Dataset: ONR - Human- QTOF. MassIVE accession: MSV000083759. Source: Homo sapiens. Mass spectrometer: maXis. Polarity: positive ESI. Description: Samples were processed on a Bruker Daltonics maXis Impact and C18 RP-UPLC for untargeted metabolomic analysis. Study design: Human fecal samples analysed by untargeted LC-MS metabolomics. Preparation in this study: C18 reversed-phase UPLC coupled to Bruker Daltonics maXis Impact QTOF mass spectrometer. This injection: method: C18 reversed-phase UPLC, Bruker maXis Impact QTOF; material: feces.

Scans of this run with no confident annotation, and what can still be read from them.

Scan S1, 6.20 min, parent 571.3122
83.0855(44) C6H11+
97.1024(44) C7H13+
107.0856(76) C8H11+
111.0803(48) C7H11O+
125.0960(266)
135.0801(60) C9H11O+
137.0961(54) C9H13O+
139.0754(94) C8H11O2+
143.1068(45) C8H15O2+
153.0900(113) C9H13O2+
157.0886(62)
163.1120(44) C11H15O+
165.0905(47) C10H13O2+
171.1019(237) C9H15O3+
183.0982(62)
189.1113(169) C9H17O4+
209.1154(51)
211.1328(53) C12H19O3+
213.1114(114) C11H17O4+
227.1273(478) C12H19O4+
243.1210(50) C12H19O5+
245.1371(170) C12H21O5+
275.2011(69) C18H27O2+
291.1892(55)
293.2099(88) C18H29O3+
379.2111(44) C21H31O6+ loss of C8H16O5
381.2253(146) C21H33O6+ loss of C8H14O5
383.2097(139)
397.2210(93) C21H33O7+ loss of C8H14O4
409.2191(240) C22H33O7+ loss of C7H14O4
410.2240(54)
555.3129(44)
568.3222(112)
568.3542(94)
569.3296(999)
571.3168(267) C29H47O11+ precursor
ID: Composition C29H47O11+; not identified further. Another ion of the same compound would help confirm this.

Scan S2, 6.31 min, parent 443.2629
83.0862(100) C6H11+
95.0877(116)
97.1018(361) C7H13+
107.0861(297) C8H11+
109.0643(107) C7H9O+
109.1019(128) C8H13+
111.0820(103)
119.0839(121)
121.1017(81) C9H13+
125.0614(130)
125.0960(999)
135.0813(90) C9H11O+
145.1009(84) C11H13+
147.1148(108)
149.1305(88)
153.0898(147) C9H13O2+
155.1062(80) C9H15O2+
163.1105(97) C11H15O+
169.0891(115)
171.1029(268) C9H15O3+
171.1354(112)
175.1130(104) C12H15O+
181.1223(94) C11H17O2+
189.1123(261) C9H17O4+
193.1203(84)
199.1323(97) C11H19O3+
213.1634(85) C16H21+
217.1467(89)
223.0944(146)
223.1280(83)
227.1269(213) C12H19O4+
245.0690(120)
257.1114(86)
387.2147(83)
440.2693(95)
441.2465(573)
ID: Ion formula probably C23H39O8+. Another ion of the same compound would help confirm this.

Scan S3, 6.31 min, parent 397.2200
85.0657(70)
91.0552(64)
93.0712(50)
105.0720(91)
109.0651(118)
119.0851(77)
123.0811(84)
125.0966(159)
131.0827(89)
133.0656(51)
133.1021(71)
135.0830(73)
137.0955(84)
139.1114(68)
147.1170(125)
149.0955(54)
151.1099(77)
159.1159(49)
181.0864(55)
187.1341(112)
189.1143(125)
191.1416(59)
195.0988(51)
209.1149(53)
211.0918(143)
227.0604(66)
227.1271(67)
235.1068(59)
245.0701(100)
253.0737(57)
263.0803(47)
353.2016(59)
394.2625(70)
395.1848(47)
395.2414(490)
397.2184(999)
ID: Low-mass fragments fit 147.1170 C11H15+, 133.1021 C10H13+, 123.0811 C8H11O+, 119.0851 C9H11+, 91.0552 C7H7+, 85.0657 C5H9O+.
